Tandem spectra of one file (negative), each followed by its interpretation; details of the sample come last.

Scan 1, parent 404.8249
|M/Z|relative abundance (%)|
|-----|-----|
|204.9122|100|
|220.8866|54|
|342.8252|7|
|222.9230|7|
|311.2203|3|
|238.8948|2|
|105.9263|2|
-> Likely inorganic or metal-containing ion. (p = 0.80). tR 18.7 min. Energy setting: 35.

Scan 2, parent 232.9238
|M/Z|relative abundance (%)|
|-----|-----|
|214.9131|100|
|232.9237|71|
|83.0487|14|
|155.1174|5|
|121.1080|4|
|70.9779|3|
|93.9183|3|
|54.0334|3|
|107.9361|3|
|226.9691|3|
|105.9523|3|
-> Likely inorganic or metal-containing ion. (p = 0.65). tR 23.1 min. Energy setting: 35.

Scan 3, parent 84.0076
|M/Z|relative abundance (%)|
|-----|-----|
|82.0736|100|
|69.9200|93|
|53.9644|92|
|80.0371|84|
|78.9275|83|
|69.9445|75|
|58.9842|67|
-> Likely inorganic or metal-containing ion. (p = 0.65). tR 22.3 min. Energy setting: 35.

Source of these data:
Organism: Mus musculus
Instrument: Thermo Q Exactive Orbitrap
Time: embryonic day 18
Material: fetal brain
Treatment: 13C-glucose infusion of dam for 3 hours
Health: diabetic pregnancy (hyperglycemic)
Genotype: Akita diabetic dam
Title: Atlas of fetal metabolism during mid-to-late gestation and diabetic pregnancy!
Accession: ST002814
